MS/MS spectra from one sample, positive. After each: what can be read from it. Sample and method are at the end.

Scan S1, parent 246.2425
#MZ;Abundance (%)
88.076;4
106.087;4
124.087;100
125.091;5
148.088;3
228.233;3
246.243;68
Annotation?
The ion is C14H32NO2+. tR 228 s.

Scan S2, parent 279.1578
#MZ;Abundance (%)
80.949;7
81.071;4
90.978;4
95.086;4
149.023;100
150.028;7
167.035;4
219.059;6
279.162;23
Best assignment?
Tentatively Dibutyl phthalate, CCCCOC(=O)c1ccccc1C(=O)OCCCC or a related isomer (C16H22O4, [M+H]+). Class: Benzene and substituted derivatives. tR 260 s.
Structure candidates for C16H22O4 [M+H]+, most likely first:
  Dibutyl phthalate, CCCCOC(=O)c1ccccc1C(=O)OCCCC, p=0.65
  Diisobutyl phthalate, CC(C)COC(=O)c1ccccc1C(=O)OCC(C)C, p=0.08
  something else, p=0.27
Peak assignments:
  279.162 = C16H23O4+ precursor
  167.035 = C8H7O4+ (loss of C8H16)
  149.023 = C8H5O3+ (loss of C8H18O)
  81.071 = C6H9+ (loss of C10H14O4)

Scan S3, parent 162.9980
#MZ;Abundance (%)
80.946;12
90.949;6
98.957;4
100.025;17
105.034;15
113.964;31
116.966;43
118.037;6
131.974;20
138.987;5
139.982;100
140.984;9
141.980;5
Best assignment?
Likely inorganic or metal-containing ion. tR 285 s.

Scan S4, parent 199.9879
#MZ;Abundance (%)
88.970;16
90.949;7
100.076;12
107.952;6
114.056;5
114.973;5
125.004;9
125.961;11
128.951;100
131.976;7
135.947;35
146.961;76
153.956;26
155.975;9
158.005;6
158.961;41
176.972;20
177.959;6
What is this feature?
Likely inorganic or metal-containing ion. tR 279 s.

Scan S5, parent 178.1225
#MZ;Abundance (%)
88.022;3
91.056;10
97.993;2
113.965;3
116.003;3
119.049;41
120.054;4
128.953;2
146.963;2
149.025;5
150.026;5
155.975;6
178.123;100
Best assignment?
The ion is C11H16NO+. This scan alone may not settle the call. tR 267 s.
Peak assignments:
  178.123 = C11H16NO+ precursor
  119.049 = C8H7O+ (loss of C3H9N)

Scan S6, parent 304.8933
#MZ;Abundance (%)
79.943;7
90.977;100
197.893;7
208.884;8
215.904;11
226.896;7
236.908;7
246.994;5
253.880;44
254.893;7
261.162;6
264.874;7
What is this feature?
Likely inorganic or metal-containing ion. tR 156 s.

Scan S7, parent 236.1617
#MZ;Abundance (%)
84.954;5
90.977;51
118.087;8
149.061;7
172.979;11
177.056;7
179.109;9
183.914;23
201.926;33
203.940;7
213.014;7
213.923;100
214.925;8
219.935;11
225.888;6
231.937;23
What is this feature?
Likely inorganic or metal-containing ion. tR 223 s.

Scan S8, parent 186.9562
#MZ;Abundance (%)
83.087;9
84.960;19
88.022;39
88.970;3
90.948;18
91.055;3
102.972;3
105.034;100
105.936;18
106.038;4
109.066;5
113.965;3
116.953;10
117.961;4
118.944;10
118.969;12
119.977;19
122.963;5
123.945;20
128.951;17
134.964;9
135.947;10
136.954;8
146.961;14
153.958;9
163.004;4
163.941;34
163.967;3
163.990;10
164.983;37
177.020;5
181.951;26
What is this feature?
Likely inorganic or metal-containing ion. tR 270 s.

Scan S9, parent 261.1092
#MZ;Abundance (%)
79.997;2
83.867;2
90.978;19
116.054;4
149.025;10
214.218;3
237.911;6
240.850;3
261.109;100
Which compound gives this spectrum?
Tentative composition C13H18NaO4+. This scan alone may not settle the call. tR 228 s.

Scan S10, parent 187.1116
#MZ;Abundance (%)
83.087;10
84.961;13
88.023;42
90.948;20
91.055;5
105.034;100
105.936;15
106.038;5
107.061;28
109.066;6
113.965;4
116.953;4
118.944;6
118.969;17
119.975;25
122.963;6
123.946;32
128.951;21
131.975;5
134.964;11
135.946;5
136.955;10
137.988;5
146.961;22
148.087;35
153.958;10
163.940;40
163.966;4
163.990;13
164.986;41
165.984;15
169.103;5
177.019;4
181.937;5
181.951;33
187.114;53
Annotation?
Small ions: 148.087 C8H10N3+. tR 269 s.

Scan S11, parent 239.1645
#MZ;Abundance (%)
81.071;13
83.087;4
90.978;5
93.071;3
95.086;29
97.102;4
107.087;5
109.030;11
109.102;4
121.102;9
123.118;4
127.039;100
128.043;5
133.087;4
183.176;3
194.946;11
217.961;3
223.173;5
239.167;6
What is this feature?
Tentative composition C14H23O3+. This scan alone may not settle the call. tR 256 s.
Peak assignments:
  239.167 = C14H23O3+ precursor
  127.039 = C6H7O3+ (loss of C8H16)
  107.087 = C8H11+ (loss of C6H12O3)
  95.086 = C7H11+ (loss of C7H12O3)

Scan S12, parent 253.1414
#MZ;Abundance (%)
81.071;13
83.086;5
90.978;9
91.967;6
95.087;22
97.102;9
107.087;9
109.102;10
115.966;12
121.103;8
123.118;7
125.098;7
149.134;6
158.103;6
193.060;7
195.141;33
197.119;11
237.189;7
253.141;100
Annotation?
Tentative composition C12H22NaO4+. The call may need more than this one scan. tR 298 s.

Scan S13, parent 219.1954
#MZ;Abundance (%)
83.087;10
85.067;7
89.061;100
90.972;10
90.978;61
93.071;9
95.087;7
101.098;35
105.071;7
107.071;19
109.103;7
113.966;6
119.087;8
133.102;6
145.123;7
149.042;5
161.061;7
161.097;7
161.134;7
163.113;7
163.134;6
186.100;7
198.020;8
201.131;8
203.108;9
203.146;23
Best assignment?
Tentative composition C12H27O3+. The call may need more than this one scan. tR 303 s.

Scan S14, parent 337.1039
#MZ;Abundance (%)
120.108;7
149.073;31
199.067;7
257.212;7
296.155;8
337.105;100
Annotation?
Tentative composition C16H13N6O3+. This scan alone may not settle the call. tR 227 s.

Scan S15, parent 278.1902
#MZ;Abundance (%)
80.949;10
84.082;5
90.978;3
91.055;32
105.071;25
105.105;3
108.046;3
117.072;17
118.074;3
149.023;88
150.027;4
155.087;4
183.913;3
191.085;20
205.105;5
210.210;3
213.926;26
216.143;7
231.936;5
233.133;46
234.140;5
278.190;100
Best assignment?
The ion is C20H24N+. tR 228 s.

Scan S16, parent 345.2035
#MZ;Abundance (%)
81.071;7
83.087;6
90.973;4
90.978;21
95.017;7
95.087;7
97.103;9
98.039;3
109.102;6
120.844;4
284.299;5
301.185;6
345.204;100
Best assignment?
Tentative composition C19H30NaO4+. Another ion of the same compound would help confirm this. tR 302 s.

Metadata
Species: Homo sapiens
Instrument: Q Exactive
Preparation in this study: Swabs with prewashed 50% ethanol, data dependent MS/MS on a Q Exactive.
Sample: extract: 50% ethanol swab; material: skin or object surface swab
Title: MS Group 4 Person 4.1 through 4.4
